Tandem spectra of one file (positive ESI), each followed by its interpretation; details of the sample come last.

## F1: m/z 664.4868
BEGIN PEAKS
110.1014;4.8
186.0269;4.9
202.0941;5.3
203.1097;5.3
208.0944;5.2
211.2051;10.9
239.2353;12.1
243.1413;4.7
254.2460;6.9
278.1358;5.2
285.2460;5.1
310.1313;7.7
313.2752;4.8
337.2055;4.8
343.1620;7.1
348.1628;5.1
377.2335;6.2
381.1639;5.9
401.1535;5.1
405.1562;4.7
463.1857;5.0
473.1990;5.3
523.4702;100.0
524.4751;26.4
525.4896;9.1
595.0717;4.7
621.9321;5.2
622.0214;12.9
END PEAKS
Ion formula probably C35H71NO8P+. Retention 10.3 min.
Peak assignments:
  525.4896 C33H65O4+
  523.4702 C33H63O4+
  381.1639 C16H30O8P+
  313.2752 C19H37O3+
  254.2460 C16H32NO+
  239.2353 C16H31O+
  211.2051 C14H27O+

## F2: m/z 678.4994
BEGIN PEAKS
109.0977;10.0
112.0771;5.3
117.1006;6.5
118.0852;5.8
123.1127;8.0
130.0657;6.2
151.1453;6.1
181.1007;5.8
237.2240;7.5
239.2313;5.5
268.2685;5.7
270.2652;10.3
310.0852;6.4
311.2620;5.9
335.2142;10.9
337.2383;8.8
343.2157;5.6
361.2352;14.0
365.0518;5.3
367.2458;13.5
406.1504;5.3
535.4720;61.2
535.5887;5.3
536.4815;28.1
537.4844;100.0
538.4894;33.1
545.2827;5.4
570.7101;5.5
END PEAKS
Ion formula probably C36H73NO8P+. Retention 11.0 min.
Peak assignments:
  537.4844 C34H65O4+
  536.4815 C30H67NO4P+
  535.4720 C34H63O4+
  361.2352 C22H33O4+
  337.2383 C20H33O4+
  237.2240 C16H29O+
  130.0657 C9H8N+
  118.0852 C5H12NO2+
  112.0771 C6H10NO+

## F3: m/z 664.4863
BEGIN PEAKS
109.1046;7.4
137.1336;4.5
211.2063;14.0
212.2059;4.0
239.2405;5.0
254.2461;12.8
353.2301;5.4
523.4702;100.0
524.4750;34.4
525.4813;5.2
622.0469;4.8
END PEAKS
C35H71NO8P+; most likely C35H70NO8P as [M+H]+. No structure assigned. Class: Glycerophospholipids. A better scan would help confirm this. Retention 10.5 min.
Peak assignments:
  523.4702 C33H63O4+
  254.2461 C16H32NO+
  211.2063 C14H27O+
  137.1336 C10H17+

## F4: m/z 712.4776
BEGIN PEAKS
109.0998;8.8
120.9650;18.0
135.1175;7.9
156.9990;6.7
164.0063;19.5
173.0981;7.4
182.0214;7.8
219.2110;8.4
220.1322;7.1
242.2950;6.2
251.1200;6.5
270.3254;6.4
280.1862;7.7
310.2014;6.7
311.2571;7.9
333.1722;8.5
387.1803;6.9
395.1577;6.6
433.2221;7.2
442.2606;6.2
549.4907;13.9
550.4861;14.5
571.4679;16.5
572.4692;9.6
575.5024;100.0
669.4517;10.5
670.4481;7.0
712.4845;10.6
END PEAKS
By mass alone: 135.1175 C10H15+. Formula candidates: C40H67NNaO8+, score 0.08. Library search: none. Retention 10.6 min.

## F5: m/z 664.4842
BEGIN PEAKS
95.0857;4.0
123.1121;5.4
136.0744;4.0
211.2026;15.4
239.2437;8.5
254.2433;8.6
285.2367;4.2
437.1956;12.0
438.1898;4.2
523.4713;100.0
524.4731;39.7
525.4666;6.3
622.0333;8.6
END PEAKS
Ion formula probably C35H71NO8P+. Retention 10.7 min.
Peak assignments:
  523.4713 C33H63O4+
  136.0744 C8H10NO+
  95.0857 C7H11+

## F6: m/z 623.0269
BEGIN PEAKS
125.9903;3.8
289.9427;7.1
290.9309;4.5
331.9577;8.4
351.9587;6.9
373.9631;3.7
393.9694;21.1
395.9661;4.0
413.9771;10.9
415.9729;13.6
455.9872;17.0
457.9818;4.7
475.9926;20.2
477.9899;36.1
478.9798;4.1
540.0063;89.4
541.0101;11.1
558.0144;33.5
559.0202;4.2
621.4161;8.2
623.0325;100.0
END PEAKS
Likely inorganic or metal-containing ion. Retention 10.5 min.

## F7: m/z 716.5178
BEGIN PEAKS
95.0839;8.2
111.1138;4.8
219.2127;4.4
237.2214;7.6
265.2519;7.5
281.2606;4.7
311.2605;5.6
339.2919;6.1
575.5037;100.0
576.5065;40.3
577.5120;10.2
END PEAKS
C39H75NO8P+; most likely C39H74NO8P as [M+H]+. No structure assigned. Retention 10.4 min.
Peak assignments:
  575.5037 C37H67O4+
  265.2519 C18H33O+
  237.2214 C16H29O+
  219.2127 C16H27+
  95.0839 C7H11+

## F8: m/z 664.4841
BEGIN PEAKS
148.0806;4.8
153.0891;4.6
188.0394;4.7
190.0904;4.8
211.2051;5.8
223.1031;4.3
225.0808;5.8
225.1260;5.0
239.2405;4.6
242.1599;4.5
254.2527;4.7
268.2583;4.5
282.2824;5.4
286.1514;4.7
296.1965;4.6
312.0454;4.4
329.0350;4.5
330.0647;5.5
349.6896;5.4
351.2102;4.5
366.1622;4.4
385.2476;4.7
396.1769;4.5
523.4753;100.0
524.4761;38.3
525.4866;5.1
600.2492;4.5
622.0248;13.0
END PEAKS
Ion formula probably C35H71NO8P+. A better scan would help confirm this. Retention 10.3 min.
Peak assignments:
  525.4866 C33H65O4+
  523.4753 C33H63O4+
  396.1769 C16H31NO8P+
  296.1965 C13H31NO4P+
  282.2824 C18H36NO+
  211.2051 C14H27O+
  153.0891 C9H13O2+

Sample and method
Source given for the study: Colostethus panamansis
Mass spectrometer: maXis
Sample metadata: extract: ethyl acetate; setting: ventral skin; medium: R2A broth
Project: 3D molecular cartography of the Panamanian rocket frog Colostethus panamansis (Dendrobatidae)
Tags: Colostethus panamansis, 3D molecular cartography, skin-associated bacteria
